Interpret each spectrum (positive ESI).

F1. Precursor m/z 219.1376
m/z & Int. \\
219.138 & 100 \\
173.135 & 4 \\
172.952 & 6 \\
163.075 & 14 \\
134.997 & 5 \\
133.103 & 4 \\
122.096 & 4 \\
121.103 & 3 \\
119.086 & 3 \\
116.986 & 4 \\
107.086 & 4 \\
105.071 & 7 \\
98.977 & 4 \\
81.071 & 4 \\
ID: The ion is C14H19O2+. Retention 4.4 min.

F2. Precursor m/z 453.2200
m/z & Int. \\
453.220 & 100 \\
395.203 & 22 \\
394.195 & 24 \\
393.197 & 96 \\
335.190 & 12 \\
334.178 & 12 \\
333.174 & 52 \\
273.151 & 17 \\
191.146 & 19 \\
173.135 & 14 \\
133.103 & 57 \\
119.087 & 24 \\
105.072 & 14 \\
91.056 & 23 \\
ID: No annotation. Retention 4.4 min.

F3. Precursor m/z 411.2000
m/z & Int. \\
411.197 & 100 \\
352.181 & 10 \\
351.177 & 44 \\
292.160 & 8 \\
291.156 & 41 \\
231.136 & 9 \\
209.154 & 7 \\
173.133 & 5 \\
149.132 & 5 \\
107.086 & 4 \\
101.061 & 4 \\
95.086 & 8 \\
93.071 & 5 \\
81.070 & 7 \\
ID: Low-mass fragments fit 173.133 C13H17+, 149.132 C11H17+, 107.086 C8H11+, 95.086 C7H11+, 81.070 C6H9+. Retention 4.4 min.

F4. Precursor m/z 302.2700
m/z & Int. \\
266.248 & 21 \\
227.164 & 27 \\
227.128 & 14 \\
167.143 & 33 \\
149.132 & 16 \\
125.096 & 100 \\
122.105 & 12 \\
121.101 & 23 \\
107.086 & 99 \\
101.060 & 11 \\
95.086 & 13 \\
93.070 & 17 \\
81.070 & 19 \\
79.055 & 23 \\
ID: C17H36NO3+; most likely C17H35NO3 as [M+H]+. No structure assigned. Estimated probability 0.84. Retention 4.3 min.
Peak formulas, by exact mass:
- 266.248 = C17H32NO+ (loss of 2 H2O)
- 149.132 = C11H17+
- 125.096 = C8H13O+
- 121.101 = C9H13+
- 107.086 = C8H11+
- 101.060 = C5H9O2+
- 95.086 = C7H11+
- 93.070 = C7H9+
- 81.070 = C6H9+
- 79.055 = C6H7+

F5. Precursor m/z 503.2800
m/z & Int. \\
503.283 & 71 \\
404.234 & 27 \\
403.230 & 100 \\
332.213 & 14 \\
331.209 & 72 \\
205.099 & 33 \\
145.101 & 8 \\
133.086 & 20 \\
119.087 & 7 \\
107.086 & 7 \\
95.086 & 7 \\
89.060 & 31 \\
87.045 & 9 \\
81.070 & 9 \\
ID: Low-mass fragments fit 145.101 C11H13+, 107.086 C8H11+, 95.086 C7H11+, 89.060 C4H9O2+, 87.045 C4H7O2+, 81.070 C6H9+. Retention 4.3 min.

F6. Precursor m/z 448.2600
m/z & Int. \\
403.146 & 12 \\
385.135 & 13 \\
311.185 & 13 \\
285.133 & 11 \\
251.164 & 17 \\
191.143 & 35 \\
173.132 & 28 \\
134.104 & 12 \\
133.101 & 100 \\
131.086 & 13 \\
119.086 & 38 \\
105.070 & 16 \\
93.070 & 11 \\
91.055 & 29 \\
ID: Low-mass fragments fit 173.132 C13H17+, 131.086 C10H11+, 119.086 C9H11+, 105.070 C8H9+, 93.070 C7H9+, 91.055 C7H7+. Formula candidates: C27H34N3O3+ 0.34. Retention 4.4 min.

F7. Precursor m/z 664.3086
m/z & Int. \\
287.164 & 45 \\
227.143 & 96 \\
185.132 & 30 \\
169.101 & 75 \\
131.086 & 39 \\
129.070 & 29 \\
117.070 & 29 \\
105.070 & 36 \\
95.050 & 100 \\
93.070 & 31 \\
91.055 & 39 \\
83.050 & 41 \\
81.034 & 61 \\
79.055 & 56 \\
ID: Low-mass fragments fit 169.101 C13H13+, 131.086 C10H11+, 129.070 C10H9+, 117.070 C9H9+, 105.070 C8H9+, 95.050 C6H7O+, 93.070 C7H9+, 91.055 C7H7+, 83.050 C5H7O+, 81.034 C5H5O+, 79.055 C6H7+. Retention 4.4 min.

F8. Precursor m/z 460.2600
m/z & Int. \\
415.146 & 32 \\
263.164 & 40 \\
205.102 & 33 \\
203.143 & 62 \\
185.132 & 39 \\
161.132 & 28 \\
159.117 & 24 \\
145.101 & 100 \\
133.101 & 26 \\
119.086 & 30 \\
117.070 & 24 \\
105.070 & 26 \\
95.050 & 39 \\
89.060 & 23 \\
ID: Low-mass fragments fit 161.132 C12H17+, 159.117 C12H15+, 145.101 C11H13+, 119.086 C9H11+, 117.070 C9H9+, 105.070 C8H9+, 95.050 C6H7O+, 89.060 C4H9O2+. Retention 4.3 min.

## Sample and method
Source: Homo sapiens
Mass spectrometer: Q Exactive
Preparation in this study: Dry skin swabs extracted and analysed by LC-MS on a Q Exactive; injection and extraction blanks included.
Sample: time: 4 days since placement; clinical group: pre rupture; material: skin swab, left hip (dry swab)
Project: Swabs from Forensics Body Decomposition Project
